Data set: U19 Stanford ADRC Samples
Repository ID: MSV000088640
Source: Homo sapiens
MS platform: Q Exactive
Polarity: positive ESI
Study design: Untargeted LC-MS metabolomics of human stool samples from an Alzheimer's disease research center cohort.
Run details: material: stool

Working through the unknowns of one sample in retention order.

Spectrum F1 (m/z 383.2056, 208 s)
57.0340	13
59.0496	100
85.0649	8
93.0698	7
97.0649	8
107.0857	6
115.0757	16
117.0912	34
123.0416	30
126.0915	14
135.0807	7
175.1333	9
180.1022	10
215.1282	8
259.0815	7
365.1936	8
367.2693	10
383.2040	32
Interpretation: Ion C18H32NaO7+, likely [M+Na]+ of C18H32O7; structure open. This ion alone may not settle the call.
Fragment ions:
- 57.0340 C3H5O+
- 59.0496 C3H7O+
- 85.0649 C5H9O+
- 93.0698 C7H9+
- 97.0649 C6H9O+
- 107.0857 C8H11+
- 115.0757 C6H11O2+
- 117.0912 C6H13O2+
- 123.0416 C5H8NaO2+
- 135.0807 C9H11O+
- 175.1333 C9H19O3+
- 215.1282 C11H19O4+ (loss of C7H13NaO3)
- 365.1936 C18H30NaO6+ (loss of H2O)
- 383.2040 precursor

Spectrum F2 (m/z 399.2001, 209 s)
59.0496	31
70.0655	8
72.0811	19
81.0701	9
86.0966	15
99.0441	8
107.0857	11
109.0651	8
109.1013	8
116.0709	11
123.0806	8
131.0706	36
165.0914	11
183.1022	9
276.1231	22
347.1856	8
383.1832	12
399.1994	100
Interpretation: By mass alone: 131.0706 C6H11O3+, 123.0806 C8H11O+, 116.0709 C5H10NO2+, 109.1013 C8H13+, 109.0651 C7H9O+, 107.0857 C8H11+, 99.0441 C5H7O2+, 86.0966 C5H12N+, 81.0701 C6H9+, 72.0811 C4H10N+, 70.0655 C4H8N+, 59.0496 C3H7O+.

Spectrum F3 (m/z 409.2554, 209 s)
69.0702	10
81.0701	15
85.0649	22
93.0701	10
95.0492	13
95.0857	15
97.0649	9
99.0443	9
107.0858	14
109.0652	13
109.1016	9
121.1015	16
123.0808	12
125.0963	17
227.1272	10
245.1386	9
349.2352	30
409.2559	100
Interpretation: Losses from the precursor: C2H4O2 to 349.2352. By mass alone: 125.0963 C8H13O+, 123.0808 C8H11O+, 121.1015 C9H13+, 109.1016 C8H13+, 109.0652 C7H9O+, 107.0858 C8H11+, 99.0443 C5H7O2+, 97.0649 C6H9O+, 95.0857 C7H11+, 95.0492 C6H7O+, 93.0701 C7H9+, 85.0649 C5H9O+, 81.0701 C6H9+, 69.0702 C5H9+. Formula candidates: C18H37N2O8+ (96% of fragment height).

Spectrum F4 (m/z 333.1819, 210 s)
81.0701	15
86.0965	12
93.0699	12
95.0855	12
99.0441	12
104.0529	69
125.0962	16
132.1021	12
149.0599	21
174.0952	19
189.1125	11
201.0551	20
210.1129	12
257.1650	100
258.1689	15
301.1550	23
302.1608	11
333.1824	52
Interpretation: Ion C18H25N2O4+, likely [M+H]+ of C18H24N2O4; structure open. This scan alone may not settle the call.
Fragment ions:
- 81.0701 C6H9+
- 86.0965 C5H12N+
- 93.0699 C7H9+
- 95.0855 C7H11+
- 99.0441 C5H7O2+
- 125.0962 C8H13O+
- 132.1021 C6H14NO2+
- 149.0599 C9H9O2+ (loss of C9H16N2O2)
- 189.1125 C9H17O4+ (loss of C9H8N2)
- 201.0551 C12H9O3+ (loss of C6H16N2O)
- 210.1129 C11H16NO3+ (loss of C7H9NO)
- 257.1650 C16H21N2O+ (loss of C2H4O3)
- 301.1550 C17H21N2O3+ (loss of CH4O)
- 333.1824 precursor

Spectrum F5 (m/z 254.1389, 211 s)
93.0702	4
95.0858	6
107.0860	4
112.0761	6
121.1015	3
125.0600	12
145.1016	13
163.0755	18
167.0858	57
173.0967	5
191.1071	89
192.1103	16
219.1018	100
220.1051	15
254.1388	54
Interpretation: Likely Ibuprofen carboxy acid, CC(Cc1ccc(C(C)C(=O)O)cc1)C(=O)O (C13H16O4, [M+NH4]+).
Fragment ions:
- 95.0858 C7H11+ (loss of C6H9NO4)
- 107.0860 C8H11+ (loss of C5H9NO4)
- 125.0600 C7H9O2+ (loss of C6H11NO2)
- 145.1016 C11H13+ (loss of C2H7NO4)
- 163.0755 C10H11O2+ (loss of C3H9NO2)
- 173.0967 C12H13O+ (loss of CH7NO3)
- 191.1071 C12H15O2+ (loss of CH5NO2)
- 219.1018 C13H15O3+ (loss of H2O + NH3)
- 254.1388 precursor
Structure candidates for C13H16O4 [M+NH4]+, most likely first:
- 0.89 Ibuprofen carboxy acid, CC(Cc1ccc(C(C)C(=O)O)cc1)C(=O)O
- 0.11 not listed

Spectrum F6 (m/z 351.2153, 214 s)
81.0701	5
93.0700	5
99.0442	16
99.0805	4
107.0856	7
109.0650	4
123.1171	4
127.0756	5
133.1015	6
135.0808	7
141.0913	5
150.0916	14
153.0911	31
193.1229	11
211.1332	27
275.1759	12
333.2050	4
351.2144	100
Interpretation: Losses from the precursor: H2O to 333.2050. By mass alone: 150.0916 C9H12NO+, 141.0913 C8H13O2+, 135.0808 C9H11O+, 133.1015 C10H13+, 127.0756 C7H11O2+, 123.1171 C9H15+, 109.0650 C7H9O+, 107.0856 C8H11+, 99.0805 C6H11O+, 99.0442 C5H7O2+, 93.0700 C7H9+, 81.0701 C6H9+. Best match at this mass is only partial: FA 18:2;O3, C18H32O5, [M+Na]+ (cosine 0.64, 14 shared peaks).

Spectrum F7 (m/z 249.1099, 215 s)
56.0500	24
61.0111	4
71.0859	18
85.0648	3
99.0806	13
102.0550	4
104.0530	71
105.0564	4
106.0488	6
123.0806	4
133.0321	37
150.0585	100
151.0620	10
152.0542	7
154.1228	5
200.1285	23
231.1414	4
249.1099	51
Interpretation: The ion is C12H18NaO4+. This ion alone may not settle the call. Much of the strong signal is not assigned to this ion.

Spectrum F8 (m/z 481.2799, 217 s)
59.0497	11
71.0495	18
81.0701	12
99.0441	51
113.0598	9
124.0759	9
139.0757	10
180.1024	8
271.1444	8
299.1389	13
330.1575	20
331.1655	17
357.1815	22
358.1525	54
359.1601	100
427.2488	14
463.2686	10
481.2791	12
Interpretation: Ion formula probably C26H41O8+. This scan alone may not settle the call. Much of the strong signal is not assigned to this ion.
